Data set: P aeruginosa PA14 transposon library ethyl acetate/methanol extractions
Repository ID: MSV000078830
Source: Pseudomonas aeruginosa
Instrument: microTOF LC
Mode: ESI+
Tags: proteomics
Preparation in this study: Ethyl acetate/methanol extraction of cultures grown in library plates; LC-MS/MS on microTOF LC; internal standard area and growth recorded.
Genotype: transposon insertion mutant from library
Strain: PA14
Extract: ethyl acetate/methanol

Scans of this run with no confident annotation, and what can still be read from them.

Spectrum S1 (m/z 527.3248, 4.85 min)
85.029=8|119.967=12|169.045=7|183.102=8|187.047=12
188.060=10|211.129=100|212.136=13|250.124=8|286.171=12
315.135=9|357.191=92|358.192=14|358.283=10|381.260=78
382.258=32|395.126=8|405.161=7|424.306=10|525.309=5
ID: Likely Rha-C10-C10, CCCCCCCC(CC(=O)O)OC(=O)CC(CCCCCCC)OC1OC(C)C(O)C(O)C1O or a close isomer (C26H48O9, [M+Na]+).
Chance of each structure for C26H48O9 [M+Na]+: Rha-C10-C10, CCCCCCCC(CC(=O)O)OC(=O)CC(CCCCCCC)OC1OC(C)C(O)C(O)C1O 78% | not listed 22%
Peak assignments: m/z 85.029 C4H5O2+ | m/z 183.102 C10H15O3+ | m/z 211.129 C10H20NaO3+ | m/z 381.260 C20H38NaO5+

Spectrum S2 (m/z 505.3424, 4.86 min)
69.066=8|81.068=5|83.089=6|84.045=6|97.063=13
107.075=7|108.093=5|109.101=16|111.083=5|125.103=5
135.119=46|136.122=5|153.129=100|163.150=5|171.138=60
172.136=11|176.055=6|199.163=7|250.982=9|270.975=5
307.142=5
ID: [M+H]+ of C26H48O9; a weak lead is Rha-C10-C10, CCCCCCCC(CC(=O)O)OC(=O)CC(CCCCCCC)OC1OC(C)C(O)C(O)C1O or something close to it. A better scan would help confirm this.
Chance of each structure for C26H48O9 [M+H]+: Rha-C10-C10, CCCCCCCC(CC(=O)O)OC(=O)CC(CCCCCCC)OC1OC(C)C(O)C(O)C1O 50% | not listed 50%
Peak assignments: m/z 81.068 C6H9+ | m/z 109.101 C8H13+ | m/z 153.129 C10H17O+ | m/z 163.150 C12H19+ | m/z 171.138 C10H19O2+ | m/z 307.142 C13H23O8+

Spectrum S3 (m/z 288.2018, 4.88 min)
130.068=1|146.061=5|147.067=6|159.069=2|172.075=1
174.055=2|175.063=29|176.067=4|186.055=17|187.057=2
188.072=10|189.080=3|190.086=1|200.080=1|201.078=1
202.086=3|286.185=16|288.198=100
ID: Likely calcium adduct ion: CaC17H30N+.

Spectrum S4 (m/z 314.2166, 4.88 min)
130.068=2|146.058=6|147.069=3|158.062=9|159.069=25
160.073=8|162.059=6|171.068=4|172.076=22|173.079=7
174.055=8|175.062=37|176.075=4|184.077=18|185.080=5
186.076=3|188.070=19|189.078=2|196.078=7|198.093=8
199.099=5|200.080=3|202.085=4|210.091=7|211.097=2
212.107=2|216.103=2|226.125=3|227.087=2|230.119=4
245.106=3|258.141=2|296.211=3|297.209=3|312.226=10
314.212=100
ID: Likely calcium adduct ion: CaC17H33NNa+.

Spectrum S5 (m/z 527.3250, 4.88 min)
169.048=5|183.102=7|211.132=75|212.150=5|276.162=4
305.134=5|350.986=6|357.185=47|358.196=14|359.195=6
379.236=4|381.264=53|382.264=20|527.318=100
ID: Likely Rha-C10-C10, CCCCCCCC(CC(=O)O)OC(=O)CC(CCCCCCC)OC1OC(C)C(O)C(O)C1O or a close isomer (C26H48O9, [M+Na]+). Likely class: Fatty Acyls.
Chance of each structure for C26H48O9 [M+Na]+: Rha-C10-C10, CCCCCCCC(CC(=O)O)OC(=O)CC(CCCCCCC)OC1OC(C)C(O)C(O)C1O 80% | not listed 20%
Peak assignments: m/z 183.102 C10H15O3+ | m/z 357.185 C16H30NaO7+ | m/z 379.236 C18H35O8+ | m/z 527.318 C26H48NaO9+ precursor

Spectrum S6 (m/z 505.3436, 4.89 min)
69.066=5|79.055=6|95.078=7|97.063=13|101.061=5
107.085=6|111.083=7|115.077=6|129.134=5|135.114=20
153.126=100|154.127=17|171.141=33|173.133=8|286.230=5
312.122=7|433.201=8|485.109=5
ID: [M+H]+ of C26H48O9; a weak lead is Rha-C10-C10, CCCCCCCC(CC(=O)O)OC(=O)CC(CCCCCCC)OC1OC(C)C(O)C(O)C1O or something close to it. A better scan would help confirm this.
Chance of each structure for C26H48O9 [M+H]+: Rha-C10-C10, CCCCCCCC(CC(=O)O)OC(=O)CC(CCCCCCC)OC1OC(C)C(O)C(O)C1O 38% | not listed 62%
Peak assignments: m/z 79.055 C6H7+ | m/z 97.063 C6H9O+ | m/z 101.061 C5H9O2+ | m/z 107.085 C8H11+ | m/z 115.077 C6H11O2+ | m/z 153.126 C10H17O+ | m/z 173.133 C13H17+

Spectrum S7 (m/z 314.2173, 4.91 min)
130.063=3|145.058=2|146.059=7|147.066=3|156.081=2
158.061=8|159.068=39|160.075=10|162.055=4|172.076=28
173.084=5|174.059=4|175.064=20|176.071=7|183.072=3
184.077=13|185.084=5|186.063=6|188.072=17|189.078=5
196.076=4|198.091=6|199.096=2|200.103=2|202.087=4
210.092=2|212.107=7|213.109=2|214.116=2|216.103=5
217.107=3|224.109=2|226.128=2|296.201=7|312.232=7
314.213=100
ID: Likely calcium adduct ion: CaC17H33NNa+.

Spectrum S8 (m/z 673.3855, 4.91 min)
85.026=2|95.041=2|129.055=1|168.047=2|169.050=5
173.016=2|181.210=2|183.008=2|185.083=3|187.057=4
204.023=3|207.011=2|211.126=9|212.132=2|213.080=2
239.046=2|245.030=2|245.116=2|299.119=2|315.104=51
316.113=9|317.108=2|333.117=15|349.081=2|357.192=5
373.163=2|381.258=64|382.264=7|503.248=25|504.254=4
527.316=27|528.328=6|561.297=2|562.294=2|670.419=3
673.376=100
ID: [M+Na]+ of C32H58O13; a weak lead is Rha-Rha-C10-C10, CCCCCCCC(CC(=O)O)OC(=O)CC(CCCCCCC)OC1OC(C)C(O)C(O)C1OC1OC(C)C(O)C(O)C1O or something close to it.
Chance of each structure for C32H58O13 [M+Na]+: Rha-Rha-C10-C10, CCCCCCCC(CC(=O)O)OC(=O)CC(CCCCCCC)OC1OC(C)C(O)C(O)C1OC1OC(C)C(O)C(O)C1O 65% | CCCCCCCC(CC(=O)O)OC(=O)CC(CCCCCCC)OC1OC(C)C(O)C(OC2OC(C)C(O)C(O)C2O)C1O 6% | CCCCCCCC(CC(=O)O)OC(=O)CC(CCCCCCC)OC1(OC2OC(C)C(O)C(O)C2O)COC(C)C(O)C1O 5% | CCCCCC(C)C(CC(=O)O)OC(=O)CC(OC1OC(C)C(O)C(O)C1OC1OC(C)C(O)C(O)C1O)C(C)CCCCC 4% | not listed 20%
Peak assignments: m/z 169.050 C8H9O4+ | m/z 185.083 C9H13O4+ | m/z 187.057 C6H12NaO5+ | m/z 381.258 C20H38NaO5+ | m/z 527.316 C26H48NaO9+ | m/z 673.376 C32H58NaO13+ precursor
